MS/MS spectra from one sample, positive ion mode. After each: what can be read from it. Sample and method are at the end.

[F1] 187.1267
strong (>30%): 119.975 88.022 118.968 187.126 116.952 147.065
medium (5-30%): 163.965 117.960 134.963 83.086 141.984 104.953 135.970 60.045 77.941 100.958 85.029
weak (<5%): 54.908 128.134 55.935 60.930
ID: Best ion formula, uncertain: C9H19N2S+. Some main peaks are unassigned, so the spectrum may be mixed. Retention 126 s.

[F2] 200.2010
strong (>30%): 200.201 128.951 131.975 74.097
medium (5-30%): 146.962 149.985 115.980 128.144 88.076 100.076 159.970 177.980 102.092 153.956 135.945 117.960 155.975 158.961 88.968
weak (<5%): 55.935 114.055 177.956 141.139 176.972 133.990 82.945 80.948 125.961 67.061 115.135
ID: Likely formula C12H25NO ([M+H]+, ion C12H26NO+). Retention 127 s.

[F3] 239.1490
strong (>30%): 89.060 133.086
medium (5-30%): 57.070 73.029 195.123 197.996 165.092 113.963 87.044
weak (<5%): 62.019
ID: [M+H]+ of C10H22O6, probably pentaethylene glycol, OCCOCCOCCOCCOCCO. Likely class: Organooxygen compounds. (p = 0.85). Retention 130 s.
Peak assignments: 195.123: C8H19O5+ loss of C2H4O; 133.086: C6H13O3+; 89.060: C4H9O2+; 87.044: C4H7O2+; 73.029: C3H5O2+; 57.070: C4H9+
Ranked candidates for C10H22O6 [M+H]+: pentaethylene glycol, OCCOCCOCCOCCOCCO (85%); something else (15%)

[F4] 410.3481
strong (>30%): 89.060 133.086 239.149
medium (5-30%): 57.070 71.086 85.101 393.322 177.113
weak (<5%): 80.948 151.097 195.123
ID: Tentatively 2-[2-[2-[2-(2-undecoxyethoxy)ethoxy]ethoxy]ethoxy]ethanol, CCCCCCCCCCCOCCOCCOCCOCCOCCO or a related isomer (C21H44O6, [M+NH4]+). Likely class: Organooxygen compounds. (p = 0.52). Retention 140 s.
Peak assignments: 393.322: C21H45O6+ loss of NH3; 239.149: C10H23O6+; 151.097: C6H15O4+; 85.101: C6H13+; 71.086: C5H11+; 57.070: C4H9+
Ranked candidates for C21H44O6 [M+NH4]+: 2-[2-[2-[2-(2-undecoxyethoxy)ethoxy]ethoxy]ethoxy]ethanol, CCCCCCCCCCCOCCOCCOCCOCCOCCO (38%); CC(C)CCCCCCCCOCCOCCOCCOCCOCCO (5%); something else (57%)

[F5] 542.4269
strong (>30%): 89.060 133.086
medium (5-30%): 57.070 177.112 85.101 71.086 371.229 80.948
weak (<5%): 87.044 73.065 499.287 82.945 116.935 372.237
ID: Tentatively CCCCCCCCCCCOCCOCCOCCOCCOCCOCCOCCOCCO or a related isomer (C27H56O9, [M+NH4]+). Likely class: Organooxygen compounds. (p = 0.52). Retention 140 s.
Peak assignments: 371.229: C16H35O9+; 177.112: C8H17O4+; 133.086: C6H13O3+; 89.060: C4H9O2+; 87.044: C4H7O2+; 85.101: C6H13+; 71.086: C5H11+; 57.070: C4H9+
Ranked candidates for C27H56O9 [M+NH4]+: CCCCCCCCCCCOCCOCCOCCOCCOCCOCCOCCOCCO (36%); something else (64%)

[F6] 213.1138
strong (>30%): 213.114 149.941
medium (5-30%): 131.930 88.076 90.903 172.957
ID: Likely inorganic or metal-containing ion. (p = 0.80). Retention 140 s.

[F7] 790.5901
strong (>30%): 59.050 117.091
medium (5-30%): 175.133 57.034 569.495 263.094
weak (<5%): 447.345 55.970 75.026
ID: [M+NH4]+ of C39H80O14, probably CC(O)COC(C)COC(C)COC(C)COC(C)COC(C)COC(C)COC(C)COC(C)COC(C)COC(C)COC(C)COC(C)CO. Likely class: Organooxygen compounds. (p = 0.76). Retention 130 s.
Peak assignments: 175.133: C9H19O3+; 117.091: C6H13O2+; 59.050: C3H7O+; 57.034: C3H5O+
Ranked candidates for C39H80O14 [M+NH4]+: CC(O)COC(C)COC(C)COC(C)COC(C)COC(C)COC(C)COC(C)COC(C)COC(C)COC(C)COC(C)COC(C)CO (76%); something else (24%)

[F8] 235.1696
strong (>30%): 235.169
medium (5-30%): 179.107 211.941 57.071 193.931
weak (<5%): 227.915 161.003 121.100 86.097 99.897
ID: Precursor loses C4H8 to 179.107. No formula scored well. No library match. Retention 135 s.

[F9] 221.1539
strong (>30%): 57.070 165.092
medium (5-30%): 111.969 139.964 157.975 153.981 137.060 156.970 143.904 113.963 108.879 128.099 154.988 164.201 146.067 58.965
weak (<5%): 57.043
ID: Likely formula C14H20O2 ([M+H]+, ion C14H21O2+). (p = 0.79). Retention 130 s.
Peak assignments: 165.092: C10H13O2+ loss of C4H8; 137.060: C8H9O2+ loss of C6H12; 57.070: C4H9+
Ranked candidates for C14H20O2 [M+H]+: 2,6-Di-tert-butyl-1,4-benzoquinone, CC(C)(C)C1=CC(=O)C=C(C(C)(C)C)C1=O (15%); something else (85%)

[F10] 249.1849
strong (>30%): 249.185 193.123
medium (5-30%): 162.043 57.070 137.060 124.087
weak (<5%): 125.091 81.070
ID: [M+H]+ of C16H24O2; best candidate, uncertain: 3',5'-Bis(tert-butyl)-4'-hydroxyacetophenone, CC(=O)c1cc(C(C)(C)C)c(O)c(C(C)(C)C)c1. (p = 0.58). Retention 133 s.
Peak assignments: 249.185: C16H25O2+ (precursor); 193.123: C12H17O2+ loss of C4H8; 137.060: C8H9O2+; 81.070: C6H9+; 57.070: C4H9+
Ranked candidates for C16H24O2 [M+H]+: 3',5'-Bis(tert-butyl)-4'-hydroxyacetophenone, CC(=O)c1cc(C(C)(C)C)c(O)c(C(C)(C)C)c1 (58%); methyl 3,5-ditert-butylbenzoate, COC(=O)c1cc(C(C)(C)C)cc(C(C)(C)C)c1 (6%); 3,5-ditert-butyl-2-methoxybenzaldehyde, COc1c(C=O)cc(C(C)(C)C)cc1C(C)(C)C (4%); something else (32%)

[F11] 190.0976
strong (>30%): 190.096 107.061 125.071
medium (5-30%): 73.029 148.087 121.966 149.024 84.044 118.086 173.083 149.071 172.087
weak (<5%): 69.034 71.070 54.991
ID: Precursor loses H2O to 172.087, C2H2O to 148.087. No formula scored well. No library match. Retention 130 s.

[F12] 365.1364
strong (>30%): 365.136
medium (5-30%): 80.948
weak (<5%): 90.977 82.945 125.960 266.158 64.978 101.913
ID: The ion is C20H22NaO5+. Another ion of the same compound would help confirm this. Retention 136 s.

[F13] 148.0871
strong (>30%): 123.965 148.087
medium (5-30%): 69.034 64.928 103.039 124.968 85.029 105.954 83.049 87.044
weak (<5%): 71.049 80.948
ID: Best ion formula, uncertain: C8H10N3+. This spectrum alone may not be enough to confirm it. Some main peaks are unassigned, so the spectrum may be mixed. Retention 137 s.

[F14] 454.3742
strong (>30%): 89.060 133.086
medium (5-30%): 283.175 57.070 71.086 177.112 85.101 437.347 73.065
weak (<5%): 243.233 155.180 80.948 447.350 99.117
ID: Tentatively CCCCCCCCCCCOCCOCCOCCOCCOCCOCCO or a related isomer (C23H48O7, [M+NH4]+). Likely class: Organooxygen compounds. (p = 0.53). Retention 141 s.
Peak assignments: 437.347: C23H49O7+ loss of NH3; 283.175: C12H27O7+; 243.233: C15H31O2+; 177.112: C8H17O4+; 133.086: C6H13O3+; 89.060: C4H9O2+; 85.101: C6H13+; 73.065: C4H9O+; 71.086: C5H11+; 57.070: C4H9+
Ranked candidates for C23H48O7 [M+NH4]+: CCCCCCCCCCCOCCOCCOCCOCCOCCOCCO (39%); something else (61%)

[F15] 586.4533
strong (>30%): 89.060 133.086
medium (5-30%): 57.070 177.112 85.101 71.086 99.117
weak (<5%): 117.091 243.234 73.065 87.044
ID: Tentatively CCCCCCCCCCCOCCOCCOCCOCCOCCOCCOCCOCCOCCO or a related isomer (C29H60O10, [M+NH4]+). Likely class: Organooxygen compounds. (p = 0.53). Retention 139 s.
Peak assignments: 177.112: C8H17O4+; 133.086: C6H13O3+; 99.117: C7H15+; 89.060: C4H9O2+; 85.101: C6H13+; 71.086: C5H11+; 57.070: C4H9+
Ranked candidates for C29H60O10 [M+NH4]+: CCCCCCCCCCCOCCOCCOCCOCCOCCOCCOCCOCCOCCO (35%); something else (65%)

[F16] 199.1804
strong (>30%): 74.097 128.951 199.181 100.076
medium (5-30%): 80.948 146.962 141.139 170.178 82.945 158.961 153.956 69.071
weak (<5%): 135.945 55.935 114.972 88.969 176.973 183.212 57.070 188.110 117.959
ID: Best ion formula, uncertain: C11H23N2O+. (p = 0.62). Retention 131 s.
Peak assignments: 199.181: C11H23N2O+ (precursor); 141.139: C8H17N2+ loss of C3H6O; 100.076: C5H10NO+ loss of C6H13N; 74.097: C4H12N+; 69.071: C5H9+
Ranked candidates for C11H22N2O [M+H]+: 3-cyclohexyl-1,1-diethylurea, CCN(CC)C(=O)NC1CCCCC1 (15%); something else (85%)

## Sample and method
Acquired on: Q Exactive
Method: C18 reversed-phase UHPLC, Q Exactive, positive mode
Run type: blank
Study: EMP 500 Metabolomics
Tags: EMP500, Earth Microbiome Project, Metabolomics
